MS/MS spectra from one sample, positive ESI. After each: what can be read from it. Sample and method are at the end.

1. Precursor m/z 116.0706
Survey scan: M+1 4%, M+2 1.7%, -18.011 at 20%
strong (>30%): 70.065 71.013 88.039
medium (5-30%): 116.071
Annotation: C5H10NO2+; most likely C5H9NO2 as [M+H]+. No structure assigned. Retention 122 s. Collision energy 53.
Assigned peaks: 70.065 = C4H8N+ (loss of CH2O2) | 71.013 = C3H3O2+ (loss of C2H7N) | 88.039 = C3H6NO2+ (loss of C2H4) | 116.071 = C5H10NO2+ precursor
Candidates for C5H9NO2 [M+H]+, with the chance of each: Proline, O=C(O)C1CCCN1 (0.41) | none of these (0.59)

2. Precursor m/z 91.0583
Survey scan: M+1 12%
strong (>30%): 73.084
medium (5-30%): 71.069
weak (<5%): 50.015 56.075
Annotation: Ion formula C3H8NO2+; adduct and structure open. The selected precursor is its M+1 isotope peak. Retention 1586 s. Collision energy 53.

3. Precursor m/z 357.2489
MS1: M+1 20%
strong (>30%): 357.250 70.065 58.065 126.128
medium (5-30%): 84.081 69.070 183.149 98.060 86.096 244.166 147.113 130.086 72.081
weak (<5%): 67.054 116.071 109.101 242.150 53.003 129.102 56.050 154.123 226.155 82.065 84.045 115.086 181.134 92.006 96.081 81.070 55.055 98.096
Annotation: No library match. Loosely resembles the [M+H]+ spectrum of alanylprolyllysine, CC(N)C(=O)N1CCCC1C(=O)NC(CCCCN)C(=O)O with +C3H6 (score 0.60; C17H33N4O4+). Candidate ion formulas, none certain: C17H33N4O4+ (score 0.20, explains 100%). Low-mass fragments fit 154.123 C9H16NO+, 147.113 C6H15N2O2+, 130.086 C6H12NO2+, 129.102 C6H13N2O+, 126.128 C8H16N+, 116.071 C5H10NO2+, 109.101 C8H13+, 98.060 C5H8NO+, 86.096 C5H12N+, 84.081 C5H10N+, 72.081 C4H10N+, 70.065 C4H8N+, 69.070 C5H9+, 67.054 C5H7+, 58.065 C3H8N+, 56.050 C3H6N+. Commonly read as 86.096 (leucine or isoleucine immonium), 84.081 (lysine or pipecolate immonium), 70.065 (proline immonium), though other structures fit. Retention 629 s. Collision energy 53.

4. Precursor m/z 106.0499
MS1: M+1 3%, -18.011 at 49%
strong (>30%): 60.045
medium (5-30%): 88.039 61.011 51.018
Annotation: [M+H]+ of C3H7NO3, probably SERINE, NC(CO)C(=O)O. Class: Carboxylic acids and derivatives. Retention 1352 s. Collision energy 53.
Assigned peaks: 60.045 = C2H6NO+ (loss of CH2O2) | 88.039 = C3H6NO2+ (loss of H2O)
Candidates for C3H7NO3 [M+H]+, with the chance of each: SERINE, NC(CO)C(=O)O (0.78) | none of these (0.22)

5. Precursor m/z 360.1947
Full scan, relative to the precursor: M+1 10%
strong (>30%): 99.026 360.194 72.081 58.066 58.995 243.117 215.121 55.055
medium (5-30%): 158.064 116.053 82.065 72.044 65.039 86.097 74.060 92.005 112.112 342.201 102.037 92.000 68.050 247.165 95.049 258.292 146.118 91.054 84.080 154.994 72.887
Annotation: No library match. Candidate ion formulas, none certain: C16H30N3O4S+ (score 0.29, explains 87%). Low-mass fragments fit 146.118 C7H16NO2+, 112.112 C7H14N+, 95.049 C6H7O+, 91.054 C7H7+, 86.097 C5H12N+, 82.065 C5H8N+, 74.060 C3H8NO+, 72.081 C4H10N+, 72.044 C3H6NO+, 68.050 C4H6N+, 65.039 C5H5+, 58.066 C3H8N+, 55.055 C4H7+. Retention 80 s. Collision energy 53.

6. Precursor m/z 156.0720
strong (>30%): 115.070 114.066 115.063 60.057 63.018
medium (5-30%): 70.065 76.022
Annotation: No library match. No confident formula. Retention 1586 s. Collision energy 53.

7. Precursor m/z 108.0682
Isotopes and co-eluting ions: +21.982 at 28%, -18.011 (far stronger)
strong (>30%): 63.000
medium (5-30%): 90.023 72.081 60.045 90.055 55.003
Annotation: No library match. No confident formula. Retention 801 s. Collision energy 53.

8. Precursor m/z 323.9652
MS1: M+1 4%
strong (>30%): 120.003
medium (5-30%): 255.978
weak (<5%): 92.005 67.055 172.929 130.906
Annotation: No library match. Candidate ion formulas, none certain: C8H6NO11S+ (score 0.13, explains 45%). Retention 712 s. Collision energy 53.

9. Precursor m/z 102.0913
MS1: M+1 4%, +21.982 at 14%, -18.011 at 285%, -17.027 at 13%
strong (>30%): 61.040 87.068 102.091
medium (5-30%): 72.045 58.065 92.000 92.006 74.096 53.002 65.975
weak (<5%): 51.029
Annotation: Ion formula C5H12NO+; adduct and structure open. Retention 87 s. Collision energy 53.

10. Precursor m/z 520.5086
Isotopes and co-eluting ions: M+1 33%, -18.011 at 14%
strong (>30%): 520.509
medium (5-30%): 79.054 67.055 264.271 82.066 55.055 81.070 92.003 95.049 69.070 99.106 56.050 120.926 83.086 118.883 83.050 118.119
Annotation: A weak lead: Cer 34:1;O2, C34H67NO3, [M+H-H2O]+. Retention 1291 s. Collision energy 53.
Assigned peaks: 55.055 = C4H7+ | 56.050 = C3H6N+ | 67.055 = C5H7+ | 69.070 = C5H9+ | 79.054 = C6H7+ | 81.070 = C6H9+ | 82.066 = C5H8N+ | 83.050 = C5H7O+ | 83.086 = C6H11+ | 95.049 = C6H7O+ | 520.509 = C34H66NO2+ precursor

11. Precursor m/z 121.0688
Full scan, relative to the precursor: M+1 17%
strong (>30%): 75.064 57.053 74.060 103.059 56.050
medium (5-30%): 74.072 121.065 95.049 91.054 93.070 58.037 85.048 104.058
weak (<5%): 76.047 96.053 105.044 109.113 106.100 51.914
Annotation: Ion formula C4H10NO3+; adduct and structure open. The selected precursor is its M+1 isotope peak. Retention 670 s. Collision energy 53.

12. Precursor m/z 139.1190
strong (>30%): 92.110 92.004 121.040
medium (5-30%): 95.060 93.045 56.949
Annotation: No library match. No confident formula. Retention 1474 s. Collision energy 53.

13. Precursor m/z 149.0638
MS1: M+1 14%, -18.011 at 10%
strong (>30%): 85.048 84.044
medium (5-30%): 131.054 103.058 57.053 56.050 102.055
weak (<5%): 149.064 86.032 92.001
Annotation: Ion formula C5H10NO4+; adduct and structure open. The selected precursor is its M+1 isotope peak. Retention 690 s. Collision energy 53.

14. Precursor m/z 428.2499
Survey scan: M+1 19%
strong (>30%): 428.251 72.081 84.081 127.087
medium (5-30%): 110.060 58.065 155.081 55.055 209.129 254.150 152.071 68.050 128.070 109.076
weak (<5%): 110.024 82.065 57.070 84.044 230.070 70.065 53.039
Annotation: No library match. Candidate ion formulas, none certain: C19H34N5O6+ (score 0.52, explains 95%). If right, neutral C19H33N5O6, [M+H]+. Under C19H34N5O6+: main product ions: 254.150 C12H20N3O3+, 209.129 C11H17N2O2+, 155.081 C7H11N2O2+, 152.071 C8H10NO2+, 128.070 C6H10NO2+, 127.087 C6H11N2O+, 110.060 C6H8NO+, 110.024 C5H4NO2+, 109.076 C6H9N2+, 84.081 C5H10N+, 84.044 C4H6NO+, 82.065 C5H8N+, 72.081 C4H10N+, 70.065 C4H8N+, 68.050 C4H6N+, 58.065 C3H8N+, 57.070 C4H9+, 55.055 C4H7+, 53.039 C4H5+. Retention 178 s. Collision energy 53.

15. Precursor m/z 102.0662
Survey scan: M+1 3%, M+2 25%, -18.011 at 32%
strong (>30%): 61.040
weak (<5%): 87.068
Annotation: Ion formula C3H8N3O+; adduct and structure open. Retention 448 s. Collision energy 53.

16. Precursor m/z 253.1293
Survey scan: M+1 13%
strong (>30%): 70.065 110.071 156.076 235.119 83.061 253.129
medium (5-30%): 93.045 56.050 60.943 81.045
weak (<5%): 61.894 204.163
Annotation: [M+H]+ of C11H16N4O3; probably Pro-His, O=C(O)C(Cc1cnc[nH]1)NC(=O)C1CCCN1 or a near isomer. Retention 980 s. Collision energy 53.
Assigned peaks: 56.050 = C3H6N+ (loss of C8H11N3O3) | 70.065 = C4H8N+ (loss of C7H9N3O3) | 81.045 = C4H5N2+ (loss of C7H12N2O3) | 83.061 = C4H7N2+ (loss of C7H10N2O3) | 93.045 = C5H5N2+ (loss of C6H12N2O3) | 110.071 = C5H8N3+ (loss of C6H9NO3) | 156.076 = C6H10N3O2+ (loss of C5H7NO) | 235.119 = C11H15N4O2+ (loss of H2O) | 253.129 = C11H17N4O3+ precursor
Candidates for C11H16N4O3 [M+H]+, with the chance of each: Pro-His, O=C(O)C(Cc1cnc[nH]1)NC(=O)C1CCCN1 (0.77) | none of these (0.23)

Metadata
Species: Mus musculus
MS platform: Thermo Q Exactive Orbitrap
Study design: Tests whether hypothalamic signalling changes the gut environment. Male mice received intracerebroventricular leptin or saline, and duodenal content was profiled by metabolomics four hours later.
Treatment: vehicle (saline)
Time: 4 h after injection
Material: duodenum intestinal content
Sample metadata: sample source: Intestinal content; treatment group: Vehicle
Study: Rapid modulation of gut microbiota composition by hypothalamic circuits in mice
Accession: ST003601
